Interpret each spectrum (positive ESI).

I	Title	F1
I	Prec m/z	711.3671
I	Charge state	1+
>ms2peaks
86.0607 / 7 = C4H8NO+
86.0971 / 10 = C5H12N+
115.0869 / 6 = C5H11N2O+
120.0812 / 7 = C8H10N+
127.0868 / 43 = C6H11N2O+
132.0657 / 22 = C5H10NO3+
155.0816 / 53 = C7H11N2O2+
171.0766 / 7 = C7H11N2O3+
183.1494 / 25 = C10H19N2O+
198.0875 / 7 = C8H12N3O3+
213.1238 / 6 = C10H17N2O3+
229.1185 / 100 = C10H17N2O4+
240.1707 / 7 = C12H22N3O2+
268.1656 / 6 = C13H22N3O3+
286.1397 / 22 = C12H20N3O5+
408.2247 / 12
426.2358 / 7 = C19H32N5O6+
465.2460 / 15
483.2571 / 8
553.2980 / 6 = C25H41N6O8+
562.2971 / 6
711.3699 / 30 = C31H51N8O11+ (precursor)
//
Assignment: Likely formula C31H50N8O11 ([M+H]+, ion C31H51N8O11+). A better scan would help confirm this. Eluted at 148 s.

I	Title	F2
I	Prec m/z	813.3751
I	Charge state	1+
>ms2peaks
86.0606 / 6 = C4H8NO+
116.0709 / 26 = C5H10NO2+
143.0816 / 5 = C6H11N2O2+
165.1023 / 47 = C9H13N2O+
171.0764 / 19 = C7H11N2O3+
173.0922 / 17 = C7H13N2O3+
183.0765 / 7 = C8H11N2O3+
211.1078 / 11 = C10H15N2O3+
250.1186 / 5 = C12H16N3O3+
263.1391 / 88 = C14H19N2O3+
266.1136 / 28 = C12H16N3O4+
268.1292 / 9 = C12H18N3O4+
278.1136 / 6 = C13H16N3O4+
286.1397 / 73 = C12H20N3O5+
333.1556 / 44
379.1613 / 43
383.1926 / 90
408.1878 / 50
418.1724 / 5
436.1828 / 100
533.2356 / 8
551.2462 / 39 = C24H35N6O9+
//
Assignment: Likely formula C38H52N8O12 ([M+H]+, ion C38H53N8O12+). Eluted at 146 s.

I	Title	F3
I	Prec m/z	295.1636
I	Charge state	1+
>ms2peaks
86.0970 / 100 = C5H12N+
136.0759 / 10 = C8H10NO+
165.0548 / 7 = C9H9O3+
182.0813 / 16 = C9H12NO3+
295.1654 / 6 = C15H23N2O4+ (precursor)
//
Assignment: [M+H]+ of C15H22N2O4; a weak lead is H-Leu-Tyr-OH, CC(C)CC(N)C(=O)NC(Cc1ccc(O)cc1)C(=O)O or something close to it. Class: Carboxylic acids and derivatives. Eluted at 147 s.
Possible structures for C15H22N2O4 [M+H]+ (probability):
- H-Leu-Tyr-OH, CC(C)CC(N)C(=O)NC(Cc1ccc(O)cc1)C(=O)O (0.65)
- Ile-Tyr, CCC(C)C(N)C(=O)NC(Cc1ccc(O)cc1)C(=O)O (0.11)
- not listed (0.24)

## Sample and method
Organism or sample type: Alteromonas
Instrument: Q Exactive
Run details: extract: PPL SPE, not acidified; genotype: wild type; medium: iron-supplemented medium
Dataset: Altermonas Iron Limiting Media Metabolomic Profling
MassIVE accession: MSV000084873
